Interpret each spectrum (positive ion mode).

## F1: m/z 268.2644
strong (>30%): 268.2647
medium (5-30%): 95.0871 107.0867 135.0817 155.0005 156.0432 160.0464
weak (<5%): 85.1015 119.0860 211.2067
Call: Best ion formula, uncertain: C17H34NO+. RT 5.7 min.

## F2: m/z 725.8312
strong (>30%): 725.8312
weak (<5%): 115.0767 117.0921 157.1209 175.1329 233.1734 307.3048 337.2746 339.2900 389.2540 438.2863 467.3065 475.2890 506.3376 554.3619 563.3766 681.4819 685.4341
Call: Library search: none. Formula: undetermined. RT 9.9 min.

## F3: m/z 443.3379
strong (>30%): 443.3393 [C25H47O6+ precursor]
medium (5-30%): 95.0866 [C7H11+] 109.1017 [C8H13+] 119.0895 135.1184 [C10H15+] 173.0955 [C12H13O+] 441.3243
weak (<5%): 147.1195 161.1334 [C12H17+] 185.1332 [C14H17+]
Call: Best ion formula, uncertain: C25H47O6+. Confidence 0.68. RT 7.7 min.
Ranked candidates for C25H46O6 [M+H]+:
- CCCCCC=CCC=CCCCCCCCC(=O)OCC(CO)OCOCCOC, p=20%
- Muqubilone B Diol, COC(=O)C(C)C(O)CCC(C)(O)CCCC(C)CCC(=O)C(C)(C)CCCC(C)=O, p=3%
- none of these, p=77%

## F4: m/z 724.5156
strong (>30%): 117.0933 132.9898 164.0087 184.0753 263.2386 [C18H31O+] 337.2795 339.2858 389.2506 409.2724 [C20H42O6P+] 438.2920 441.2316 447.2895 [C23H44O6P+] 496.8303 554.3619 561.5283 563.3785 721.7451 722.0323
Call: Best ion formula, uncertain: C37H75NO10P+. Confidence 0.51. RT 9.6 min.

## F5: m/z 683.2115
strong (>30%): 233.0799 353.1015
medium (5-30%): 234.0827 337.1062 338.1097 354.1041 365.1408 366.1404 367.1382 387.0804 [C21H16NaO6+]
weak (<5%): 353.1747 355.1010 355.2156 369.0708 373.2328
Call: Best ion formula, uncertain: C36H36NaO12+. Another ion of the same compound would help confirm this. Confidence 0.70. RT 6.1 min.

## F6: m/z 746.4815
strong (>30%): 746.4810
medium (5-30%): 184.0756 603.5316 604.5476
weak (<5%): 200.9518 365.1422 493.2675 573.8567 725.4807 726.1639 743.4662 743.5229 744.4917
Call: Best ion formula, uncertain: C42H69NO8P+. This scan alone may not settle the call. RT 8.9 min.

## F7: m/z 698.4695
strong (>30%): 698.4700 [C38H69NO8P+ precursor]
medium (5-30%): 339.2906 [C21H39O3+]
weak (<5%): 117.0924 [C6H13O2+] 175.1345 [C9H19O3+] 184.0752 311.2610 337.1078 340.2899 364.2603 389.2553 409.2689 [C20H42O6P+] 429.2757 [C23H42O5P+] 496.3242 505.3389 695.4000 695.9260 696.5515
Call: Tentatively the lipid PC 30:4 (C38H68NO8P, [M+H]+). This scan alone may not settle the call. Confidence 0.63. RT 9.0 min.

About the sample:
Organism: Homo sapiens
Mass spectrometer: maXis
Clinical group: pregnant
Method: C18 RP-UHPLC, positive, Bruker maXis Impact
Material: rectal swab
Treatment: after probiotic supplement
Study: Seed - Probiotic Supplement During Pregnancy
